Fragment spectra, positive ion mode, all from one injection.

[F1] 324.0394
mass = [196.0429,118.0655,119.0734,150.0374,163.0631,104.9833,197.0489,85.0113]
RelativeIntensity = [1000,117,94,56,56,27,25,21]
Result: Fragments with one fitting formula: 118.0655 C8H8N+. Formula: undetermined. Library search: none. Collision energy 27.5.

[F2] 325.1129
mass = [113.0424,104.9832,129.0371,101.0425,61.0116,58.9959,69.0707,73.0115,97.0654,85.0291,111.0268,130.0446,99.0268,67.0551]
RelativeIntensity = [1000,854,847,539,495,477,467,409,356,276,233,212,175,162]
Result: Fragments with one fitting formula: 97.0654 C6H9O+. Formula: undetermined. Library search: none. Collision energy 27.5.

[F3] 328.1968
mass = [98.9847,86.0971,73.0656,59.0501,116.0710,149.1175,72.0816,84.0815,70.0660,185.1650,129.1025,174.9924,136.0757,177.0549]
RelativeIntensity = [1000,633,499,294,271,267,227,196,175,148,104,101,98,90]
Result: Fragments with one fitting formula: 149.1175 C7H17O3+, 129.1025 C6H13N2O+, 116.0710 C5H10NO2+. Formula: undetermined. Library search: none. Collision energy 27.5.

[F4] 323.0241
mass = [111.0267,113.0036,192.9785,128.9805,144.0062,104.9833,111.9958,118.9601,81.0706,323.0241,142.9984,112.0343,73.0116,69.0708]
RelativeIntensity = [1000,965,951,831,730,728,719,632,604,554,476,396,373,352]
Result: Formula: undetermined. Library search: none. Collision energy 27.5.

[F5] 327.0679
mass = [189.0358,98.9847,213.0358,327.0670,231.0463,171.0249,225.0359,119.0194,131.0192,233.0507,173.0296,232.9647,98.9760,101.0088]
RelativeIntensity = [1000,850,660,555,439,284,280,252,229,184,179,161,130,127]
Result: Formula: undetermined. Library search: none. Collision energy 27.5.

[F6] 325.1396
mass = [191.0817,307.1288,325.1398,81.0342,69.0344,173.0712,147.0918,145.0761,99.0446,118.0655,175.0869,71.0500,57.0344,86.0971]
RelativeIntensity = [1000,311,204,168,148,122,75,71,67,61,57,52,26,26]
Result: Likely Quinoxalinedione + 2Methyl +, Cc1cc2[nH]c(=O)c(=O)n(CC(O)C(O)C(O)CO)c2cc1C (C15H20N2O6, [M+H]+). Class: Diazanaphthalenes. Collision energy 27.5.
Structure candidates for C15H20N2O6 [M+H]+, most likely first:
  Quinoxalinedione + 2Methyl +, Cc1cc2[nH]c(=O)c(=O)n(CC(O)C(O)C(O)CO)c2cc1C: 83%
  not listed: 17%
Peak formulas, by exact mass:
  m/z 325.1398 precursor
  m/z 307.1288 C15H19N2O5+ (loss of H2O)
  m/z 191.0817 C10H11N2O2+ (loss of C5H10O4)
  m/z 175.0869 C10H11N2O+ (loss of C5H10O5)
  m/z 173.0712 C10H9N2O+ (loss of C5H12O5)
  m/z 147.0918 C9H11N2+ (loss of C6H10O6)
  m/z 145.0761 C9H9N2+ (loss of C6H12O6)
  m/z 118.0655 C8H8N+
  m/z 99.0446 C5H7O2+
  m/z 81.0342 C5H5O+
  m/z 71.0500 C4H7O+
  m/z 69.0344 C4H5O+

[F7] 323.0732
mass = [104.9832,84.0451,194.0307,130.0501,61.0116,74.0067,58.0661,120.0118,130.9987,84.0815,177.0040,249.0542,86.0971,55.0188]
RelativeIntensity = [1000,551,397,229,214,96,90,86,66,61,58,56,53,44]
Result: Likely gamma-glutamyl-S-allylmercaptocysteine, C=CCSSCC(NC(=O)CCC(N)C(=O)O)C(=O)O (C11H18N2O5S2, [M+H]+). Class: Carboxylic acids and derivatives. Collision energy 27.5.
Structure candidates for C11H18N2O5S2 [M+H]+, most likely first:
  gamma-glutamyl-S-allylmercaptocysteine, C=CCSSCC(NC(=O)CCC(N)C(=O)O)C(=O)O: 75%
  not listed: 25%
Peak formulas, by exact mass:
  m/z 249.0542 C8H13N2O5S+ (loss of C3H6S)
  m/z 194.0307 C6H12NO2S2+ (loss of C5H7NO3)
  m/z 177.0040 C6H9O2S2+ (loss of C5H10N2O3)
  m/z 130.0501 C5H8NO3+ (loss of C6H11NO2S2)
  m/z 120.0118 C3H6NO2S+
  m/z 104.9832 C3H5S2+
  m/z 86.0971 C5H12N+
  m/z 84.0815 C5H10N+
  m/z 84.0451 C4H6NO+
  m/z 74.0067 C2H4NS+
  m/z 61.0116 C2H5S+
  m/z 58.0661 C3H8N+
  m/z 55.0188 C3H3O+

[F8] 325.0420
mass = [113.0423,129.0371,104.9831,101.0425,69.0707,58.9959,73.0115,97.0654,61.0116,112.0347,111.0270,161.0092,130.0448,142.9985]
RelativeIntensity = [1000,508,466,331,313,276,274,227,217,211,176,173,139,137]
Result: Fragments with one fitting formula: 97.0654 C6H9O+. Formula: undetermined. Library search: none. Collision energy 27.5.

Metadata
Species named by the depositors: Allium macrostemon
Mass spectrometer: Q Exactive
Dataset: Reference metabolome of Allium macrostemon, several tissues, redundant spectra removed
